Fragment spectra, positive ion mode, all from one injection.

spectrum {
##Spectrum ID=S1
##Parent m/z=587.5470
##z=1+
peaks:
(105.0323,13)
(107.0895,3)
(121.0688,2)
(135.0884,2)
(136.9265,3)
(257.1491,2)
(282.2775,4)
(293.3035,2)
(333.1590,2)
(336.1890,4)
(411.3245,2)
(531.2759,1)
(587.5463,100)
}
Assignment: [M+Na]+ of C36H72N2O2; a weak lead is N-[2-(hexadecanoylamino)ethyl]octadecanamide, CCCCCCCCCCCCCCCCCC(=O)NCCNC(=O)CCCCCCCCCCCCCCC or something close to it. This ion alone may not settle the call. Confidence 0.69. Eluted at 177 s.

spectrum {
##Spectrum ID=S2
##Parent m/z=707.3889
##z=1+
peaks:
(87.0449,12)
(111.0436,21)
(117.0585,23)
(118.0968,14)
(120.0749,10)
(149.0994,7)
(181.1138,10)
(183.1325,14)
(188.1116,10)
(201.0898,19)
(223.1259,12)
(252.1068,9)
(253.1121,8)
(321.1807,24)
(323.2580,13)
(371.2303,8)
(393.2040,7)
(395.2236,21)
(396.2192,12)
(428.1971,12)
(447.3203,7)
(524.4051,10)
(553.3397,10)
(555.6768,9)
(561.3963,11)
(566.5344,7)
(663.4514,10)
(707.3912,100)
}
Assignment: Fragments with one fitting formula: 118.0968 C4H12N3O+, 87.0449 C4H7O2+. Eluted at 178 s.

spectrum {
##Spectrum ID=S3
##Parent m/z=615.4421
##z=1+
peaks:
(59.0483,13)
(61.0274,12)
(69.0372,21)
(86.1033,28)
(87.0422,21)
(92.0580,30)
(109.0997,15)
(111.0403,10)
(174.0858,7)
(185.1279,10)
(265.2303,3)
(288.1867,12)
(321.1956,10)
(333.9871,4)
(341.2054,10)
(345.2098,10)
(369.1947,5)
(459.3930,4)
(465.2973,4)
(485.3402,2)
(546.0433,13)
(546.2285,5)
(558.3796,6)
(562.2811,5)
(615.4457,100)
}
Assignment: Fragments with one fitting formula: 87.0422 C4H7O2+, 61.0274 C2H5O2+, 59.0483 C3H7O+. Eluted at 183 s.

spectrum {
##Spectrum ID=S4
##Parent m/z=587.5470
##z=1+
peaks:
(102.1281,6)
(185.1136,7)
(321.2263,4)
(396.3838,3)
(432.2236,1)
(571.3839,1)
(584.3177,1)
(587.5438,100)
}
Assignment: The ion is C36H72N2NaO2+. This ion alone may not settle the call. Eluted at 185 s.

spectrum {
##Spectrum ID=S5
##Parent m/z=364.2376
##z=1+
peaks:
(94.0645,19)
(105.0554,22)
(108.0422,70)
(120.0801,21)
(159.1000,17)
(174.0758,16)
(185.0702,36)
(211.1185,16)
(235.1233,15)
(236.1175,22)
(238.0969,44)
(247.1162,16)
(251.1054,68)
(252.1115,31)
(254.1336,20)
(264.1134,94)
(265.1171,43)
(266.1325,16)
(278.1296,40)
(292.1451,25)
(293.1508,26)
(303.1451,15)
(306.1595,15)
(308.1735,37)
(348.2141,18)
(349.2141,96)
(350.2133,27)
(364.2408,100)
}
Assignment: Fragments: 308.1735 C19H22N3O+, 278.1296 C17H16N3O+, 264.1134 C16H14N3O+, 238.0969 C14H12N3O+. Ion C23H30N3O+, likely [M+H]+ of C23H29N3O; structure open. Confidence 0.71. Eluted at 186 s.

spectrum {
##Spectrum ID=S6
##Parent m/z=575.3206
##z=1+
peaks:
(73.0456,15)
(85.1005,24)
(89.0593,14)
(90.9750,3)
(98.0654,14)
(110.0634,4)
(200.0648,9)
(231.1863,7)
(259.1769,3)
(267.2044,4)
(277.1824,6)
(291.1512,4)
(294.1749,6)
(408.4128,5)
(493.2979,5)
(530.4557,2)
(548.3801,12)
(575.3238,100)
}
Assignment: Fragments with one fitting formula: 89.0593 C4H9O2+, 85.1005 C6H13+. Commonly read as 89.0593 (polyethylene glycol unit), though other structures fit. Eluted at 189 s.

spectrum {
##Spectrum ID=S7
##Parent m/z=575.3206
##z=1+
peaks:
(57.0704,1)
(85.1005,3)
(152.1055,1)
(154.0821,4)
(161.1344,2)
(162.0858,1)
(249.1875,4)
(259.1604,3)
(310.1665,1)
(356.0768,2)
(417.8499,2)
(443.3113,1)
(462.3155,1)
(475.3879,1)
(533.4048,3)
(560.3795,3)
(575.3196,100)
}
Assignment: Fragments with one fitting formula: 85.1005 C6H13+, 57.0704 C4H9+. Eluted at 191 s.

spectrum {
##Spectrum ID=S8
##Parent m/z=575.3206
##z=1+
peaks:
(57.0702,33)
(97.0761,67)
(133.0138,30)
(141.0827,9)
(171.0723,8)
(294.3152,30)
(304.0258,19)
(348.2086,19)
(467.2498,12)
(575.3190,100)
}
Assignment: Fragments with one fitting formula: 97.0761 C5H9N2+, 57.0702 C4H9+. Eluted at 191 s.

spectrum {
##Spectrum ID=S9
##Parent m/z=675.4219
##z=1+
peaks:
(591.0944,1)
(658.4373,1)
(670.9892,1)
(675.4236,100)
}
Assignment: Best ion formula, uncertain: C40H60NaO7+. A better scan would help confirm this. Eluted at 192 s.

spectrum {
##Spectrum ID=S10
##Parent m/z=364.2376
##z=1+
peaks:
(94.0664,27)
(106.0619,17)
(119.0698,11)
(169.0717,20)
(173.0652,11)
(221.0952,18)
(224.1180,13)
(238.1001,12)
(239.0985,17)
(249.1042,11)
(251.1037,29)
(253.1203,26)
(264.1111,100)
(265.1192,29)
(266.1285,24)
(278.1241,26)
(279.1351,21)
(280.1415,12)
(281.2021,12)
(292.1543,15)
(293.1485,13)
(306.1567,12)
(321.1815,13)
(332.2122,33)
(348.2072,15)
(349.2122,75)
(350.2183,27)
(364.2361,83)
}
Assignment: The ion is C23H30N3O+. A better scan would help confirm this. Confidence 0.90. Eluted at 194 s.

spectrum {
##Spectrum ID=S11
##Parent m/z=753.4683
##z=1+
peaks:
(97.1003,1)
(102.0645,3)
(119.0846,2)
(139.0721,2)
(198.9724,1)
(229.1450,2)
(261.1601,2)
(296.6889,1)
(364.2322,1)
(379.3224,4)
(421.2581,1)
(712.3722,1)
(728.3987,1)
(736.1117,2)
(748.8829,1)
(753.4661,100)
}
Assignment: Fragments with one fitting formula: 102.0645 C3H8N3O+, 97.1003 C7H13+. Eluted at 194 s.

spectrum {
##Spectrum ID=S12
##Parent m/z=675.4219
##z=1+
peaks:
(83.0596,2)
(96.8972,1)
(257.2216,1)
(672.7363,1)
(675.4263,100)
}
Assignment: Best ion formula, uncertain: C40H60NaO7+. A better scan would help confirm this. Eluted at 195 s.

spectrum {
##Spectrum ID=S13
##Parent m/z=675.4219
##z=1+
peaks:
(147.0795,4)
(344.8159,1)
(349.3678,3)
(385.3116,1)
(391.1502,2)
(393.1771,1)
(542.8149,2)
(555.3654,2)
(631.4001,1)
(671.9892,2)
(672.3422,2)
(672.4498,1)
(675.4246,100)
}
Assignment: Best ion formula, uncertain: C40H60NaO7+. A better scan would help confirm this. Eluted at 195 s.

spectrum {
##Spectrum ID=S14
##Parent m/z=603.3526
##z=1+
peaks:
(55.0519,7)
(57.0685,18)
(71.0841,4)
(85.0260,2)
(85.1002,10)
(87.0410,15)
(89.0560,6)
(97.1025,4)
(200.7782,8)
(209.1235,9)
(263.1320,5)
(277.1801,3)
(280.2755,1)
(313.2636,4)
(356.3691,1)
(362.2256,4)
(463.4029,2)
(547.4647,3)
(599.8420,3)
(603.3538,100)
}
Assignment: Fragments with one fitting formula: 85.1002 C6H13+, 71.0841 C5H11+, 57.0685 C4H9+. Eluted at 196 s.

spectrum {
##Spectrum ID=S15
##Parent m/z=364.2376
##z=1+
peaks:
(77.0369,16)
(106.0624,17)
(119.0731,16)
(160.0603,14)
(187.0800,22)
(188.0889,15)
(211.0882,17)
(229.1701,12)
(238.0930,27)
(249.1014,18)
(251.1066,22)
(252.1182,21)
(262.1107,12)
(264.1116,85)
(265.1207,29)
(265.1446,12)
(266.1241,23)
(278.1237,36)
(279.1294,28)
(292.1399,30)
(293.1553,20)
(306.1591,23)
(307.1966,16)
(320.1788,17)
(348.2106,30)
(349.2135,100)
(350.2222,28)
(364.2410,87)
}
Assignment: Fragment formulas: 350.2222 C22H28N3O+, 306.1591 C19H20N3O+, 264.1116 C16H14N3O+, 249.1014 C16H13N2O+. Ion C23H30N3O+, likely [M+H]+ of C23H29N3O; structure open. Confidence 0.74. Eluted at 197 s.

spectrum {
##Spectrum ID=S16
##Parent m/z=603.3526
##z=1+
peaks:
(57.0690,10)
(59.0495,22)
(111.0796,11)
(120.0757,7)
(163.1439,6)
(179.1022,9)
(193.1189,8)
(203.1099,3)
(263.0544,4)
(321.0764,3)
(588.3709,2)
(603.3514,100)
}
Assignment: Fragments with one fitting formula: 59.0495 C3H7O+, 57.0690 C4H9+. Eluted at 198 s.

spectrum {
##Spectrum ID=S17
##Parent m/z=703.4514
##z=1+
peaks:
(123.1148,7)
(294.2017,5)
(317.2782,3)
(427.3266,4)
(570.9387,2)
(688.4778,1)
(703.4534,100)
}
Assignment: Ion C42H64NaO7+, likely [M+Na]+ of C42H64O7; structure open. A better scan would help confirm this. Confidence 0.78. Eluted at 199 s.
Ranked candidates for C42H64O7 [M+Na]+: CCCCCCCCCCCCCCCCCC(=O)OCC(O)C1OC(c2ccc(C)c(C)c2)OC2COC(c3ccc(C)c(C)c3)OC21, p=0.35 | none of these, p=0.65

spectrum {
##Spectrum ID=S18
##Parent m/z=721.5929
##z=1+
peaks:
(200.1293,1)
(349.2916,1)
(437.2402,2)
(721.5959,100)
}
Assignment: Best ion formula, uncertain: C51H77O2+. A better scan would help confirm this. Eluted at 201 s.

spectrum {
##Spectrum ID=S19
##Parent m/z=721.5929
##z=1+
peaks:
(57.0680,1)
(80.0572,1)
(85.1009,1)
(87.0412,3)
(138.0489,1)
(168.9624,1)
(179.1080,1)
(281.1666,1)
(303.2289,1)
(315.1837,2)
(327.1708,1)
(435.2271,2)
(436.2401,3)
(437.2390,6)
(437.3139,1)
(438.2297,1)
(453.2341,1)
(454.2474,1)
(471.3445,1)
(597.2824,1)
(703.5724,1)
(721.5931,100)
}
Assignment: Best ion formula, uncertain: C51H77O2+. A better scan would help confirm this. Eluted at 201 s.

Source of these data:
Source: Antarctic bacteria
MS platform: Agilent QTOF
Study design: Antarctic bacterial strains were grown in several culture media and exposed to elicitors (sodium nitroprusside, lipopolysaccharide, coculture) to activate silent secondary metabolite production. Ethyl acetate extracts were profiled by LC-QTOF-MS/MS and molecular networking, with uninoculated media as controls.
Treatment: untreated control
Medium: GYA
Data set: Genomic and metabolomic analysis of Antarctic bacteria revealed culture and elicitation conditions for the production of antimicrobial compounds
Keywords: Metabolome, Antarctic, Bacteria
